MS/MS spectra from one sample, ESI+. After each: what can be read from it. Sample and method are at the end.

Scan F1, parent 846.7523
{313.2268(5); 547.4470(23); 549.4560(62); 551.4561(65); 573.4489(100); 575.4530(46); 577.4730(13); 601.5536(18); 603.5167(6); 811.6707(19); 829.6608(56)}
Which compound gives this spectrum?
The ion is C53H100NO6+. This scan alone may not settle the call. RT 27.3 min.

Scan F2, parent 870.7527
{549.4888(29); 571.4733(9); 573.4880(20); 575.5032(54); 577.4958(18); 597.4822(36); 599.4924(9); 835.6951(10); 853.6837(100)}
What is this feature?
The ion is C55H100NO6+. RT 26.9 min.

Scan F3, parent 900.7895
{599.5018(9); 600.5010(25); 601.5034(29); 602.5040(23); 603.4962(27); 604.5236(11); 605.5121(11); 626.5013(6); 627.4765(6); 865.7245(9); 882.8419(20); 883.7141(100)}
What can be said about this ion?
The ion is C57H104NO6+. What was isolated is the M+2 isotope of that ion. RT 27.3 min.

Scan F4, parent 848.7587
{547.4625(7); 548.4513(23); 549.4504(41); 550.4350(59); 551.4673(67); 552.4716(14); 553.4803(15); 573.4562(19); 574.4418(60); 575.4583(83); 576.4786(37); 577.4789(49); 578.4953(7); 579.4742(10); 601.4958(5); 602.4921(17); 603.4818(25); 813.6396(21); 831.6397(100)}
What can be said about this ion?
Ion formula probably C53H100NO6+. What was isolated is the M+2 isotope of that ion. RT 27.3 min.

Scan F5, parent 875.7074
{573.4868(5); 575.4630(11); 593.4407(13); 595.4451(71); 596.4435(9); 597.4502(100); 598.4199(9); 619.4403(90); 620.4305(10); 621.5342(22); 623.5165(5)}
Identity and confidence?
The ion is C55H96NaO6+. This scan alone may not settle the call. RT 26.9 min.

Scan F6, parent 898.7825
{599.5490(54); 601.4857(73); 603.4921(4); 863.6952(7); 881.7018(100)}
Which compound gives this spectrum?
Ion formula probably C57H104NO6+. This scan alone may not settle the call. RT 27.2 min.

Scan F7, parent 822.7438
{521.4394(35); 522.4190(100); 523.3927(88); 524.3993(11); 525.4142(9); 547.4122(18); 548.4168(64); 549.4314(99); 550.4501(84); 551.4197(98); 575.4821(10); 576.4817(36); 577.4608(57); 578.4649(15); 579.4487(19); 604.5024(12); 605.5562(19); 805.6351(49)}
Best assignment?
Ion formula probably C51H98NO6+. What was isolated is the M+2 isotope of that ion. RT 27.1 min.

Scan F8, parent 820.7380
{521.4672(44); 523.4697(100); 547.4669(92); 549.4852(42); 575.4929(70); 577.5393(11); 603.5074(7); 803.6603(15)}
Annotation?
The ion is C51H98NO6+. RT 27.2 min.

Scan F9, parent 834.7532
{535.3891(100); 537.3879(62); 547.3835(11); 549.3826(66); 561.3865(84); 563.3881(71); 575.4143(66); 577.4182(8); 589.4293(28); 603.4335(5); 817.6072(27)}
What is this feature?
The ion is C52H100NO6+. This scan alone may not settle the call. Some main peaks are unassigned, so the spectrum may be mixed. RT 27.3 min.

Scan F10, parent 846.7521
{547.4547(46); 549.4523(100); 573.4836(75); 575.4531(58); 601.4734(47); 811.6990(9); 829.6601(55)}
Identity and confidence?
Ion formula probably C53H100NO6+. RT 27.1 min.

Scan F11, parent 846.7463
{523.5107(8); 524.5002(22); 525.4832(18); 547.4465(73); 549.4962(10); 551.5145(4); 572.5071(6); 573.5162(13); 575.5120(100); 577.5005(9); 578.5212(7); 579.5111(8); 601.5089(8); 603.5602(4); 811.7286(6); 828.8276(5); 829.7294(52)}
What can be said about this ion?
Ion formula probably C53H98NO6+. What was isolated is the M+2 isotope of that ion. RT 27.0 min.

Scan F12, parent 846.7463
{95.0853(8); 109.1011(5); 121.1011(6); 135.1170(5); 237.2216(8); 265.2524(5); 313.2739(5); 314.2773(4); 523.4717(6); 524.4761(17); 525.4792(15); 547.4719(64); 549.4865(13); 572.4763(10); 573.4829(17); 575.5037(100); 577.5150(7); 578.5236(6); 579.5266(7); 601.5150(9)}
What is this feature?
Ion formula probably C53H98NO6+. RT 27.0 min.

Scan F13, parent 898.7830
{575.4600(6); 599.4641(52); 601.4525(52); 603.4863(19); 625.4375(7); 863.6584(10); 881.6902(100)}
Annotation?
Ion formula probably C57H104NO6+. Some main peaks are unassigned, so the spectrum may be mixed. RT 27.3 min.

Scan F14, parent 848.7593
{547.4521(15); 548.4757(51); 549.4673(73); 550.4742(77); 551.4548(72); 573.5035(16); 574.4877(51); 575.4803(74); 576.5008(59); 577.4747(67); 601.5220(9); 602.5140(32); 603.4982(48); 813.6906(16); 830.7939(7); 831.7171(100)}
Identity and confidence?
Ion formula probably C53H100NO6+. What was isolated is the M+2 isotope of that ion. RT 27.1 min.

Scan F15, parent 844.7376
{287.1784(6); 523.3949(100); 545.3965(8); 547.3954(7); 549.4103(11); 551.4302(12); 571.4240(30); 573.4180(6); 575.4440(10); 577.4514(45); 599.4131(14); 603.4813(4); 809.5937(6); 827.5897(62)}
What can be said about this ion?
Ion formula probably C53H98NO6+. RT 27.0 min.

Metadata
Mass spectrometer: LTQ Velos ETD
Method: LC-MS/MS lipidomics positive mode
Run type: pooled QC
Study: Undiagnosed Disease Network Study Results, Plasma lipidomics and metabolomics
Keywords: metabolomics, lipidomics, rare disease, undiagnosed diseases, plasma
